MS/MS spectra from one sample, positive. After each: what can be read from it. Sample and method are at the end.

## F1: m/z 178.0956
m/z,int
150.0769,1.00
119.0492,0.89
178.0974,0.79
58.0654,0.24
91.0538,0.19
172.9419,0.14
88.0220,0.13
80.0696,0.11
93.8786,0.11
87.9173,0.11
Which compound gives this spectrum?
Low-mass fragments fit 150.0769 C6H8N5+, 91.0538 C7H7+, 58.0654 C3H8N+. Commonly read as 91.0538 (benzyl or tropylium), though other structures fit. Elutes at 1.6 min.

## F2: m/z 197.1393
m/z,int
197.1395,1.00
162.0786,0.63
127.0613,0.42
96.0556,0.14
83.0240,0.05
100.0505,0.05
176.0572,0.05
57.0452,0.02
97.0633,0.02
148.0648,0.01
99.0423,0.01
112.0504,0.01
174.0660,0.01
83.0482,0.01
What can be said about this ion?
Low-mass fragments fit 100.0505 C3H6N3O+, 96.0556 C4H6N3+, 83.0240 C3H3N2O+. Tentative formulas, best first: C9H17N4O+ (50% of fragment height). Elutes at 1.8 min.

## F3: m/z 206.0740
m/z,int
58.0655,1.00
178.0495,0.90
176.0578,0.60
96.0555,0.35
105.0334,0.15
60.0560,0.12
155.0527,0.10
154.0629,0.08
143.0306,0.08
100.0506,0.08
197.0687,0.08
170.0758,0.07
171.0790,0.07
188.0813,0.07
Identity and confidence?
Low-mass fragments fit 96.0555 C4H6N3+. Elutes at 1.1 min.

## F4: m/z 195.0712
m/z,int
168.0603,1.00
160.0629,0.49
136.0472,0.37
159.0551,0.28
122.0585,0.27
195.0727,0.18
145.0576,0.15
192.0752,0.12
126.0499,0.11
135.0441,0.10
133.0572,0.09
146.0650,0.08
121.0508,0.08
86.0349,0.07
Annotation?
Neutral losses: HCN to 168.0603. Low-mass fragments fit 121.0508 C5H5N4+. Elutes at 1.0 min.

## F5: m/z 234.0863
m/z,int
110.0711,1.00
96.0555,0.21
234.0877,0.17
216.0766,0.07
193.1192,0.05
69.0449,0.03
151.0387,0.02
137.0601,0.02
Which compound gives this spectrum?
Low-mass fragments fit 110.0711 C5H8N3+, 96.0555 C4H6N3+. Commonly read as 110.0711 (histidine immonium), though other structures fit. Elutes at 1.6 min.

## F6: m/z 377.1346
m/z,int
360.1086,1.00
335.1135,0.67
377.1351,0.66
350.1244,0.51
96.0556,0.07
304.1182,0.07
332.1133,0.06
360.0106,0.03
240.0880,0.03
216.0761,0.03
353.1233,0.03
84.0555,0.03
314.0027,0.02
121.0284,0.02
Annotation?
Neutral losses: NH3 to 360.1086, HCN to 350.1244. Low-mass fragments fit 96.0556 C4H6N3+. Elutes at 2.1 min.

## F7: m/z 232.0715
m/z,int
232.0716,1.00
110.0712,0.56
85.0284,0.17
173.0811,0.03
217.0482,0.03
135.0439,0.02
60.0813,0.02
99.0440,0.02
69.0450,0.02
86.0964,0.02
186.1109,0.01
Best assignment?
Ion formula probably C11H10N3O3+. Another ion of the same compound would help confirm this. Elutes at 0.7 min.

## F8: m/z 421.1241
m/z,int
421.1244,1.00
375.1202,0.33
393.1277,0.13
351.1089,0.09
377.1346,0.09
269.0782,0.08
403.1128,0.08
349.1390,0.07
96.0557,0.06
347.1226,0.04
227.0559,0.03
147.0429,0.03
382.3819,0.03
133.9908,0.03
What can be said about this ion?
Neutral losses: H2O to 403.1128, CO2 to 377.1346, C2H2O3 to 347.1226. Low-mass fragments fit 96.0557 C4H6N3+. Elutes at 0.9 min.

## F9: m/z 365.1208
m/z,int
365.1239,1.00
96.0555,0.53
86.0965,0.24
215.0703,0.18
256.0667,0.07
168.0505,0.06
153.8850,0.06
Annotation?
Low-mass fragments fit 96.0555 C4H6N3+, 86.0965 C5H12N+. Commonly read as 86.0965 (leucine or isoleucine immonium), though other structures fit. Tentative formulas, best first: C15H21N6OS2+ (90% of fragment height). Elutes at 1.1 min.

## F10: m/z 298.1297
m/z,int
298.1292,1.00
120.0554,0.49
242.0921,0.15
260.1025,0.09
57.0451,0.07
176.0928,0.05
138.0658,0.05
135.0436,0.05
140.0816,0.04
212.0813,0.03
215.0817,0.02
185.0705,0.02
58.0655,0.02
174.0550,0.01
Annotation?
Ion formula probably C14H21N2O3S+. What was isolated is the M+1 isotope of that ion. Elutes at 2.2 min.

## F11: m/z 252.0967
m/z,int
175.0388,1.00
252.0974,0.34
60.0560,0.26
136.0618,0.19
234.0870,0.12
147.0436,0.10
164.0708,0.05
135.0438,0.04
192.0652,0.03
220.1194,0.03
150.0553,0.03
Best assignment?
Neutral losses: H2O to 234.0870. Low-mass fragments fit 136.0618 C5H6N5+. Commonly read as 136.0618 (protonated adenine), though other structures fit. Elutes at 0.9 min.

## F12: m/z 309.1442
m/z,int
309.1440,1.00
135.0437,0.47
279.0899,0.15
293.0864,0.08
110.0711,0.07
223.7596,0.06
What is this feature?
Ion formula probably C15H21N2O5+. Elutes at 1.5 min.
Fragment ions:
- 135.0437 = C8H7O2+
- 309.1440 = precursor

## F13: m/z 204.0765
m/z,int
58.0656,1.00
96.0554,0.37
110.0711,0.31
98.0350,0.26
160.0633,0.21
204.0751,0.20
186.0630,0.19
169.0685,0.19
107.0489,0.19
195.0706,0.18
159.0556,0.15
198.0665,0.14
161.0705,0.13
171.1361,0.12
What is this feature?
Ion formula probably C10H10N3O2+. Another ion of the same compound would help confirm this. Elutes at 1.6 min.

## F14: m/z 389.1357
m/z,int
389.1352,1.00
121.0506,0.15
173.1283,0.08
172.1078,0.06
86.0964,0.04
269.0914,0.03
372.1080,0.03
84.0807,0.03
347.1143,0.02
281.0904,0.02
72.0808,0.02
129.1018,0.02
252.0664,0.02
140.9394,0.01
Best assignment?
Neutral losses: NH3 to 372.1080. Low-mass fragments fit 173.1283 C8H17N2O2+, 172.1078 C7H14N3O2+, 129.1018 C6H13N2O+, 121.0506 C5H5N4+, 86.0964 C5H12N+, 84.0807 C5H10N+, 72.0808 C4H10N+. Commonly read as 86.0964 (leucine or isoleucine immonium), 84.0807 (lysine or pipecolate immonium), though other structures fit. Tentative formulas, best first: C20H17N6O3+ (74% of fragment height). Elutes at 0.7 min.

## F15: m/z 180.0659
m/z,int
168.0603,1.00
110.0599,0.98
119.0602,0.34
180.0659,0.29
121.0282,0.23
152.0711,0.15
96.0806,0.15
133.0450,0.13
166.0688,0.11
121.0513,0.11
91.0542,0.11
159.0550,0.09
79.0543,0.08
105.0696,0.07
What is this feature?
Neutral losses: CO to 152.0711. Low-mass fragments fit 119.0602 C7H7N2+, 110.0599 C6H8NO+, 105.0696 C8H9+, 91.0542 C7H7+, 79.0543 C6H7+. Elutes at 2.2 min.

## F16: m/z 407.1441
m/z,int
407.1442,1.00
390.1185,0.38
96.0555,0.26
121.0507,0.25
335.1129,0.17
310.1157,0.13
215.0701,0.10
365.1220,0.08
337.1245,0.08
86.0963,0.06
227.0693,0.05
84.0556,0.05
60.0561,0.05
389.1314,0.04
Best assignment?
Neutral losses: NH3 to 390.1185. Low-mass fragments fit 121.0507 C5H5N4+, 96.0555 C4H6N3+, 86.0963 C5H12N+, 84.0556 C3H6N3+. Elutes at 0.4 min.

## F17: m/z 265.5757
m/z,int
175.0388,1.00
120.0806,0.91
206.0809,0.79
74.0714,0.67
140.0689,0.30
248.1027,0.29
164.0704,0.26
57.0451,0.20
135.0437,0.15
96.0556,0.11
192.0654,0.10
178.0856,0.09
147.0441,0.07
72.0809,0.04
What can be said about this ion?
Low-mass fragments fit 57.0451 C2H5N2+. Elutes at 1.3 min.

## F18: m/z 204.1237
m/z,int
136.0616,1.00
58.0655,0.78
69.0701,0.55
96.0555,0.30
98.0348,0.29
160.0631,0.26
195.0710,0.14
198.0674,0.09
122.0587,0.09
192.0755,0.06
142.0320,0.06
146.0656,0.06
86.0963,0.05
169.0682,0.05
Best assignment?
Neutral losses: C5H8 to 136.0616. Tentative formulas, best first: C10H14N5+ (57% of fragment height). Assuming C10H14N5+: fragment formulas: 136.0616 C5H6N5+, 96.0555 C4H6N3+, 69.0701 C5H9+, 58.0655 C3H8N+. Elutes at 0.9 min.

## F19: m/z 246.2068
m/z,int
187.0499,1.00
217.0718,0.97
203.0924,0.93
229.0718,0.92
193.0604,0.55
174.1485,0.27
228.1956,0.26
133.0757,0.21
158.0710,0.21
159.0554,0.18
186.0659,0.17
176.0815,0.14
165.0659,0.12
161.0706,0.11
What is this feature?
Neutral losses: H2O to 228.1956. Low-mass fragments fit 174.1485 C9H20NO2+. Elutes at 1.1 min.

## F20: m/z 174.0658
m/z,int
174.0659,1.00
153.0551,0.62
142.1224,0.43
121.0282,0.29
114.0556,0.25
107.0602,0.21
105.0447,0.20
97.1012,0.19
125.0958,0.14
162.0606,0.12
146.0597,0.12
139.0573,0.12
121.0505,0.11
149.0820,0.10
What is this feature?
Low-mass fragments fit 125.0958 C8H13O+, 107.0602 C6H7N2+, 105.0447 C6H5N2+. Elutes at 2.2 min.

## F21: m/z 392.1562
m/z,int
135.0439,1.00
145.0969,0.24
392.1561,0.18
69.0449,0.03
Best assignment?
Tentative formulas, best first: C17H22N5O6+ (84% of fragment height). The first would be C17H21N5O6 as [M+H]+. Assuming C17H22N5O6+: main product ions: 145.0969 C6H13N2O2+, 135.0439 C8H7O2+. Elutes at 0.8 min.

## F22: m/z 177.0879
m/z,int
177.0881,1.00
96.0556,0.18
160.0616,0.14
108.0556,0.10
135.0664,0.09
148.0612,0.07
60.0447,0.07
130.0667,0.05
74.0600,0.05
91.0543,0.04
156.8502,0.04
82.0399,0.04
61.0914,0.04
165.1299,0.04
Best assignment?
Ion formula probably C7H9N6+. Elutes at 1.9 min.
Candidates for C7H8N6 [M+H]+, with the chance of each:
- 6-methylpteridine-2,4-diamine, Cc1cnc2nc(N)nc(N)c2n1 (29%)
- something else (71%)
Fragment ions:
- 82.0399 = C3H4N3+ (C4H5N3 lost)
- 96.0556 = C4H6N3+ (C3H3N3 lost)
- 108.0556 = C5H6N3+ (C2H3N3 lost)
- 135.0664 = C6H7N4+ (CH2N2 lost)
- 148.0612 = C6H6N5+ (CH3N lost)
- 160.0616 = C7H6N5+ (NH3 lost)
- 177.0881 = precursor

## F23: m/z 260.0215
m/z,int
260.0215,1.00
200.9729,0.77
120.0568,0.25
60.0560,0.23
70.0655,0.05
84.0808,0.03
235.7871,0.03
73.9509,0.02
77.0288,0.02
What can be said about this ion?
Low-mass fragments fit 70.0655 C4H8N+. Tentative formulas, best first: C9H10NO6S+ (71% of fragment height). Elutes at 1.7 min.

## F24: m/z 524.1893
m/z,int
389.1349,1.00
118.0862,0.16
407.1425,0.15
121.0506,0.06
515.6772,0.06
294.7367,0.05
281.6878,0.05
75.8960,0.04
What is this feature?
Low-mass fragments fit 121.0506 C5H5N4+, 118.0862 C5H12NO2+. Elutes at 1.6 min.

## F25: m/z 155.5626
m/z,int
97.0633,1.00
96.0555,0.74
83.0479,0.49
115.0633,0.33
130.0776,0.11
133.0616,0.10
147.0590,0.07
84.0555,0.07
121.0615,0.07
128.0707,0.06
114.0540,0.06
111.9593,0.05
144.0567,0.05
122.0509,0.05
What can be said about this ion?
No confident match or formula. Elutes at 1.6 min.

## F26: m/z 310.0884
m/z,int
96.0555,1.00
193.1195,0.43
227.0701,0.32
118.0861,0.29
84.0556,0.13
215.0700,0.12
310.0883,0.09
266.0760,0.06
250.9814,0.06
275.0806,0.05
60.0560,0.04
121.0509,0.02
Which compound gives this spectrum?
Low-mass fragments fit 118.0861 C5H12NO2+, 96.0555 C4H6N3+, 84.0556 C3H6N3+. Elutes at 1.4 min.

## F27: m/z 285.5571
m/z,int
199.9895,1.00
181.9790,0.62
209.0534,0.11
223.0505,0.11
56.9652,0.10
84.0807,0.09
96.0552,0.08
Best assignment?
Low-mass fragments fit 84.0807 C5H10N+. Elutes at 1.3 min.

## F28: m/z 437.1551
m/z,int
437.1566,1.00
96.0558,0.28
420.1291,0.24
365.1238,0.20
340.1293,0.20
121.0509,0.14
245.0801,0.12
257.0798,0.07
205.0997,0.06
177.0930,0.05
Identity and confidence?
Neutral losses: NH3 to 420.1291. Low-mass fragments fit 121.0509 C5H5N4+, 96.0558 C4H6N3+. Elutes at 1.5 min.

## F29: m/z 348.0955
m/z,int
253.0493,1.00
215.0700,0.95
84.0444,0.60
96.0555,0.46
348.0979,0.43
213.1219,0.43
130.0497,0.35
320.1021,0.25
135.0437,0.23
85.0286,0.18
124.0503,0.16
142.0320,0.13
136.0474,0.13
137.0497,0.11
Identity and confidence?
Low-mass fragments fit 130.0497 C5H8NO3+, 124.0503 C5H6N3O+, 96.0555 C4H6N3+, 85.0286 C4H5O2+, 84.0444 C4H6NO+. Commonly read as 84.0444 (glutamate or glutamine fragment), though other structures fit. Tentative formulas, best first: C12H19N3O7P+ (72% of fragment height); C17H15N3NaO4+ (72% of fragment height). Elutes at 1.0 min.

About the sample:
Source given for the study: environmental samples
Mass spectrometer: Q Exactive
Preparation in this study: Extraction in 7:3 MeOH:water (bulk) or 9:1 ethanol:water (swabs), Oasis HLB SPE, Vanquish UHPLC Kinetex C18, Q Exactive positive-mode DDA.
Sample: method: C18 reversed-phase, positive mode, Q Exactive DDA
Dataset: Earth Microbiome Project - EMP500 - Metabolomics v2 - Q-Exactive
